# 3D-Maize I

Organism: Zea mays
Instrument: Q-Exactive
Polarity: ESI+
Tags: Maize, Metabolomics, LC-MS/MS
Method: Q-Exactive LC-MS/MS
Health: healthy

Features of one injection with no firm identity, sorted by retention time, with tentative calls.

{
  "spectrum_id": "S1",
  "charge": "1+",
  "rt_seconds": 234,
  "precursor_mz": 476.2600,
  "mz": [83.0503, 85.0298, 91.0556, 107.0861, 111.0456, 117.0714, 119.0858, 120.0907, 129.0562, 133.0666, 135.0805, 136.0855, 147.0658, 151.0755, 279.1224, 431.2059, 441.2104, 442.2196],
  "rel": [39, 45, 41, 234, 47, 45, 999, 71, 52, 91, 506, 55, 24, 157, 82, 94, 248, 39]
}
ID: Fragments with one fitting formula: 119.0858 C9H11+, 107.0861 C8H11+.

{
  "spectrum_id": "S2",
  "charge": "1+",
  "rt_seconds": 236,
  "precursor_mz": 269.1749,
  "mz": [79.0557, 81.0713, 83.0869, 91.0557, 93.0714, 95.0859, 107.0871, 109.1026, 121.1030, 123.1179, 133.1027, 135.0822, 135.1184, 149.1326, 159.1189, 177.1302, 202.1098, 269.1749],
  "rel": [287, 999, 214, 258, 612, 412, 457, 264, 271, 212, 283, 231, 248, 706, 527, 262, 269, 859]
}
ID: Ion formula probably C15H25O4+. The call may need more than this one scan.

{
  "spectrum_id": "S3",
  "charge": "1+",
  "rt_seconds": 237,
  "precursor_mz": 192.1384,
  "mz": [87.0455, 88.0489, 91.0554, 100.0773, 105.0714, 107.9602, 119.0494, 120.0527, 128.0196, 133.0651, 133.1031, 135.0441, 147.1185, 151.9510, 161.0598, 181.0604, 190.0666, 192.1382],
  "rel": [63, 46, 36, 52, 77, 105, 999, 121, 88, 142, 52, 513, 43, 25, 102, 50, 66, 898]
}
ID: The ion is C12H18NO+. This scan alone may not settle the call.
Fragment ions: 192.1382: C12H18NO+ (precursor) | 133.0651: C9H9O+ | 119.0494: C8H7O+

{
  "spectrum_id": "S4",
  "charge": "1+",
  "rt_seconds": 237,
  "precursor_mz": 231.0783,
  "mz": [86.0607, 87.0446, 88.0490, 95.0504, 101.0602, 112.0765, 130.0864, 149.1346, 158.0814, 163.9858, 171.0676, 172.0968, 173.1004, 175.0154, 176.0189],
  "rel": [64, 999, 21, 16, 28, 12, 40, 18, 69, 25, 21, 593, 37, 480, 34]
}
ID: Precursor loses C4H8 to 175.0154. Fragments with one fitting formula: 158.0814 C7H12NO3+, 87.0446 C4H7O2+.

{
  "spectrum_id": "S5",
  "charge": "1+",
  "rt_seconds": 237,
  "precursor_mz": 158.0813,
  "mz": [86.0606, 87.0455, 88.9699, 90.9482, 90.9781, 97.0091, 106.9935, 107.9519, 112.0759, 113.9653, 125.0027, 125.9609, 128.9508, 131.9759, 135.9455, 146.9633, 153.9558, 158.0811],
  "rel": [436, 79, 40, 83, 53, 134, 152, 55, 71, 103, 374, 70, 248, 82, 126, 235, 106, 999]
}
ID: The ion is C7H12NO3+. This ion alone may not settle the call. Much of the strong signal is not assigned to this ion.

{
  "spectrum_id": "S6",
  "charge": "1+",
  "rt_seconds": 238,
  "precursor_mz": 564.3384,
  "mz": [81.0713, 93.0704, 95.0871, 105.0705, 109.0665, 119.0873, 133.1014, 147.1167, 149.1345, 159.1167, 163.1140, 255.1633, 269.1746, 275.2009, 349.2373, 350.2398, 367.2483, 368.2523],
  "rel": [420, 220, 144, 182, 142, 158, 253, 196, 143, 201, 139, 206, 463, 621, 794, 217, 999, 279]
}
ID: Ion formula probably C27H50NO11+. This ion alone may not settle the call.
Fragment ions: 367.2483: C21H35O5+ | 275.2009: C18H27O2+ | 269.1746: C15H25O4+ | 255.1633: C17H21NO+• | 159.1167: C12H15+ | 147.1167: C11H15+ | 133.1014: C10H13+ | 105.0705: C8H9+ | 93.0704: C7H9+

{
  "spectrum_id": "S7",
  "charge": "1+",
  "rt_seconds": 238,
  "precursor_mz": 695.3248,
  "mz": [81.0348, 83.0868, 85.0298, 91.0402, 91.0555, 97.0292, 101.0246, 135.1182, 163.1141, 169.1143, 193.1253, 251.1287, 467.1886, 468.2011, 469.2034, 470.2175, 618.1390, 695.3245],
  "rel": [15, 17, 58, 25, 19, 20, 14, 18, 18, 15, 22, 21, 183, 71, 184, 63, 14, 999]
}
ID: Likely formula C33H52O14 ([M+Na]+, ion C33H52NaO14+). This ion alone may not settle the call.
Fragment ions: 695.3245: C33H52NaO14+ (precursor) | 470.2175: C23H34O10+• | 469.2034: C21H34NaO10+ | 468.2011: C23H32O10+• | 467.1886: C21H32NaO10+ | 251.1287: C14H19O4+ | 97.0292: C5H5O2+

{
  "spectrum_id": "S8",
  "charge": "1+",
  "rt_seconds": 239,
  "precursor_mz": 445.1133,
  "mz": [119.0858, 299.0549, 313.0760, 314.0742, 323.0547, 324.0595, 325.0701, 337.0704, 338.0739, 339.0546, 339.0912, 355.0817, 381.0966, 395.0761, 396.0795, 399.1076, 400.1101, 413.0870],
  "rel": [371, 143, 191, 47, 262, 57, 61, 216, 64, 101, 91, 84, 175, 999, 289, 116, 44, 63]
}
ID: Ion formula probably C22H21O10+.
Fragment ions: 413.0870: C21H17O9+ | 399.1076: C21H19O8+ | 395.0761: C21H15O8+ | 381.0966: C21H17O7+ | 355.0817: C19H15O7+ | 337.0704: C19H13O6+ | 325.0701: C18H13O6+ | 323.0547: C18H11O6+ | 299.0549: C16H11O6+ | 119.0858: C9H11+

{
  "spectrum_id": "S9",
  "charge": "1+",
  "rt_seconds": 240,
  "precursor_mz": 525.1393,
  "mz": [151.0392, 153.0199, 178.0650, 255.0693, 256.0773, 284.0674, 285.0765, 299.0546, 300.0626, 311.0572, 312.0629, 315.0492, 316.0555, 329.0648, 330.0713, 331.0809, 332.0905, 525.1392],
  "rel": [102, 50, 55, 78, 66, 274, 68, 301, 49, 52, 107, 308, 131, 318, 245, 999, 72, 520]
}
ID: Likely formula C27H24O11 ([M+H]+, ion C27H25O11+).
Fragment ions: 525.1392: C27H25O11+ (precursor) | 331.0809: C17H15O7+ | 329.0648: C17H13O7+ | 315.0492: C16H11O7+ | 312.0629: C17H12O6+• | 311.0572: C17H11O6+ | 299.0546: C16H11O6+ | 285.0765: C16H13O5+ | 284.0674: C16H12O5+• | 151.0392: C8H7O3+
Possible structures for C27H24O11 [M+H]+ (probability): COc1cc(C(=O)C(CO)Oc2c(OC)cc(-c3cc(=O)c4c(O)cc(O)cc4o3)cc2OC)ccc1O (in silico) (0.20) | none of these (0.80)

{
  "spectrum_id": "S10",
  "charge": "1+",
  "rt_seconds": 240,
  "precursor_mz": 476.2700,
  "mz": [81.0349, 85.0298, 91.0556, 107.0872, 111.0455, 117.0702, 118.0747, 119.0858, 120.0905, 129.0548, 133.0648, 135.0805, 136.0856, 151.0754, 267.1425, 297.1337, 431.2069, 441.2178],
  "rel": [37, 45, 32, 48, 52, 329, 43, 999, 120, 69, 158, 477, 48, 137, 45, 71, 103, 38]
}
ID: Fragments with one fitting formula: 129.0548 C6H9O3+, 119.0858 C9H11+, 117.0702 C9H9+.

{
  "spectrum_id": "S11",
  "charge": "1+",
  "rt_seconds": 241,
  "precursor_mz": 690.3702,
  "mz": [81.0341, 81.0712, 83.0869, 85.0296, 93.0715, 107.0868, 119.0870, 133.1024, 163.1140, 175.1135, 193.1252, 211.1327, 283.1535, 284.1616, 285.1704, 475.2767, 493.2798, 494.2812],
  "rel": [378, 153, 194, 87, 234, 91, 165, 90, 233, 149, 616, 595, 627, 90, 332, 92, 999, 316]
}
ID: Fragments with one fitting formula: 81.0341 C5H5O+.

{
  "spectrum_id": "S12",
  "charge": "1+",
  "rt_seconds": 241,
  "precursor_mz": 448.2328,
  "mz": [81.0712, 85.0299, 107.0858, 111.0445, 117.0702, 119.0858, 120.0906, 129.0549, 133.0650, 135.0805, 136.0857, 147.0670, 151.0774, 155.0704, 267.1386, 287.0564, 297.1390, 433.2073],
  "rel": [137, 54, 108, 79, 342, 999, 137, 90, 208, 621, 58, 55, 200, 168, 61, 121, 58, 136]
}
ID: Likely formula C24H30O7 ([M+NH4]+, ion C24H34NO7+). This scan alone may not settle the call.
Fragment ions: 267.1386: C18H19O2+ | 155.0704: C8H11O3+ | 135.0805: C9H11O+ | 133.0650: C9H9O+ | 129.0549: C6H9O3+ | 119.0858: C9H11+ | 117.0702: C9H9+ | 111.0445: C6H7O2+ | 107.0858: C8H11+

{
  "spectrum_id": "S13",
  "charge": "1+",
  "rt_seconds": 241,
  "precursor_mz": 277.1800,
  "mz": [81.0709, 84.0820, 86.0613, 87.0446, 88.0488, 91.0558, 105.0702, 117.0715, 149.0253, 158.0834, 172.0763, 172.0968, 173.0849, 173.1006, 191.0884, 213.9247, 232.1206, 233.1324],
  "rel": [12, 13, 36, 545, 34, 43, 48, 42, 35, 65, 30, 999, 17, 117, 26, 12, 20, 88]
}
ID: Ion formula probably C17H25O3+. The call may need more than this one scan. Much of the strong signal is not assigned to this ion.

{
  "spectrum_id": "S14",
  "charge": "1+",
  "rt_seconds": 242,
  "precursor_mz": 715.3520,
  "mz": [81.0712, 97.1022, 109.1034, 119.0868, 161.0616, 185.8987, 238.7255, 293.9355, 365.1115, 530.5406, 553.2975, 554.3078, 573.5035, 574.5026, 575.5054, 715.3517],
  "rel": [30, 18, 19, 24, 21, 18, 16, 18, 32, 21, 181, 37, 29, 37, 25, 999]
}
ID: Ion formula probably C33H56NaO15+. This ion alone may not settle the call.

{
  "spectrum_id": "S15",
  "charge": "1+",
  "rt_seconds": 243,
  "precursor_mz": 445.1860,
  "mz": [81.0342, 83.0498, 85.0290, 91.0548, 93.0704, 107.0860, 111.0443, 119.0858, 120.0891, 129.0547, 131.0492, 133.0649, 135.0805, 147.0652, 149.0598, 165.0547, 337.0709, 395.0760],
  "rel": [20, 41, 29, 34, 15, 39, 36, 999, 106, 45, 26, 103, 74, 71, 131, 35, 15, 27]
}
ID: Likely formula C24H28O8 ([M+H]+, ion C24H29O8+).
Fragment ions: 149.0598: C9H9O2+ | 147.0652: C6H11O4+ | 135.0805: C9H11O+ | 133.0649: C9H9O+ | 129.0547: C6H9O3+ | 119.0858: C9H11+ | 83.0498: C5H7O+

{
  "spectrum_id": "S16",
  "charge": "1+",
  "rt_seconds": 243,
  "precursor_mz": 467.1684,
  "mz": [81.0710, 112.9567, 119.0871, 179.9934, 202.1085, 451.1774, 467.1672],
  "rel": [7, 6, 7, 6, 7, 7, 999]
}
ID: The ion is C24H28NaO8+. This ion alone may not settle the call.

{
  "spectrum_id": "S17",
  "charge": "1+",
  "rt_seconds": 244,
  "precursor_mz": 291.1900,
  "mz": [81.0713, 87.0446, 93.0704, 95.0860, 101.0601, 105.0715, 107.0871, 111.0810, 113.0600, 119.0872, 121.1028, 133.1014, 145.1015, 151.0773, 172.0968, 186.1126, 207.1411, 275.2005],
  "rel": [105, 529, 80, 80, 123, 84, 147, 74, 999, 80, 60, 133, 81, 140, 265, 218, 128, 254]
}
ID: Fragments with one fitting formula: 145.1015 C11H13+, 133.1014 C10H13+, 113.0600 C6H9O2+, 111.0810 C7H11O+, 101.0601 C5H9O2+, 95.0860 C7H11+, 93.0704 C7H9+, 87.0446 C4H7O2+.

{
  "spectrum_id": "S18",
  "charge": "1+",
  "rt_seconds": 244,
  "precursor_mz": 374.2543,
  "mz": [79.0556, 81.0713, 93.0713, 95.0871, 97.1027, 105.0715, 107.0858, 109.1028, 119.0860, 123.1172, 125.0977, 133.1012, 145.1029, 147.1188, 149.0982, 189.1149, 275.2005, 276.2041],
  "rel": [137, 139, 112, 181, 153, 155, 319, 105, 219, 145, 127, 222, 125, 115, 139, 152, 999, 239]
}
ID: Candidate ion formulas, none certain: C19H36NO6+ (score 0.15, explains 39%). Fragments with one fitting formula: 133.1012 C10H13+, 123.1172 C9H15+, 119.0860 C9H11+, 107.0858 C8H11+.

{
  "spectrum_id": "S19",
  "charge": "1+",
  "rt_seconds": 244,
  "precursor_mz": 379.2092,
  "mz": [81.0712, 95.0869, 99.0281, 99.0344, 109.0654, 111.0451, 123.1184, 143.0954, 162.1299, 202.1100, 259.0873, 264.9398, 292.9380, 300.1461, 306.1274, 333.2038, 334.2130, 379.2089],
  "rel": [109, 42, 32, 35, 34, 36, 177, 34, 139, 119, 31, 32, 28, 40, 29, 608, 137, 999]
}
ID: Ion formula probably C19H32NaO6+.
Fragment ions: 379.2089: C19H32NaO6+ (precursor) | 333.2038: C18H30NaO4+ | 111.0451: C6H7O2+ | 109.0654: C7H9O+

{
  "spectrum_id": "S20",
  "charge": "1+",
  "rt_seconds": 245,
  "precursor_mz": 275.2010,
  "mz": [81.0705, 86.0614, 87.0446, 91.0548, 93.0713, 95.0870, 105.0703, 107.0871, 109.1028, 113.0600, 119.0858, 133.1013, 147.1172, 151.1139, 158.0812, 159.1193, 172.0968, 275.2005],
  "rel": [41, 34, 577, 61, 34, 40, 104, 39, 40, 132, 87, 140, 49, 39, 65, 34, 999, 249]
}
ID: The ion is C18H27O2+. This ion alone may not settle the call.

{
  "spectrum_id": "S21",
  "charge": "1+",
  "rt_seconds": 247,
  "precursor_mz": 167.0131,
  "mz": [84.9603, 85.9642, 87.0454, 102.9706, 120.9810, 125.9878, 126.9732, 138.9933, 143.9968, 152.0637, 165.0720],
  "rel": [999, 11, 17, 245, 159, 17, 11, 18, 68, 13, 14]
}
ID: Likely inorganic or metal-containing ion.

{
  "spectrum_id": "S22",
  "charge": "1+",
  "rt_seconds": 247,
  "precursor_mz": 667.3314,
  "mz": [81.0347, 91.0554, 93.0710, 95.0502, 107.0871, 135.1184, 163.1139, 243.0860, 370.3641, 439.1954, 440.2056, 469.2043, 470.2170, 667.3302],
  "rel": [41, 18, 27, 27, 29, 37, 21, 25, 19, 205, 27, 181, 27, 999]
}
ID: Ion formula probably C32H52NaO13+.
Fragment ions: 667.3302: C32H52NaO13+ (precursor) | 470.2170: C23H34O10+• | 469.2043: C21H34NaO10+ | 440.2056: C22H32O9+• | 243.0860: C11H15O6+ | 95.0502: C6H7O+ | 93.0710: C7H9+ | 91.0554: C7H7+

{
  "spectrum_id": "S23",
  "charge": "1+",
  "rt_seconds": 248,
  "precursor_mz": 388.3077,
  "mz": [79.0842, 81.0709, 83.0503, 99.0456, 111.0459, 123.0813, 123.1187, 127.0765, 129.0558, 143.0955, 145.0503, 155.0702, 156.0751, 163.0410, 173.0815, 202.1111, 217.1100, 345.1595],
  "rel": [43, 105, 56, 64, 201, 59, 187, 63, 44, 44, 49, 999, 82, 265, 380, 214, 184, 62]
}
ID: Ion formula probably C21H42NO5+. This scan alone may not settle the call.
Fragment ions: 173.0815: C8H13O4+ | 155.0702: C8H11O3+ | 145.0503: C6H9O4+ | 129.0558: C6H9O3+ | 127.0765: C7H11O2+ | 123.0813: C8H11O+ | 81.0709: C6H9+

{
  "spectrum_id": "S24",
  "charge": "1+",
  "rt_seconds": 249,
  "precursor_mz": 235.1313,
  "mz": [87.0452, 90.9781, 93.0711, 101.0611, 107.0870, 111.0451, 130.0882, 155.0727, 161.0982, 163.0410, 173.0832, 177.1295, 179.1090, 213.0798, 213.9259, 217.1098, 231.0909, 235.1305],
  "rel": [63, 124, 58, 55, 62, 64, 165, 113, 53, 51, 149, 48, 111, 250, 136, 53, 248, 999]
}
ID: The ion is C12H20NaO3+. This ion alone may not settle the call.

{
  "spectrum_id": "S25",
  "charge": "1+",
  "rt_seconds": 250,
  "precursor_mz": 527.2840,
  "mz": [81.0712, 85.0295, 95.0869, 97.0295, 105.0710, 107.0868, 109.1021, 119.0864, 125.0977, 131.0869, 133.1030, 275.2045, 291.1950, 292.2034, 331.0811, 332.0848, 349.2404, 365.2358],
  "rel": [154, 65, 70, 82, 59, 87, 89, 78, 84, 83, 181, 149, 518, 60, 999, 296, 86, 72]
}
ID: Fragments with one fitting formula: 119.0864 C9H11+, 109.1021 C8H13+.
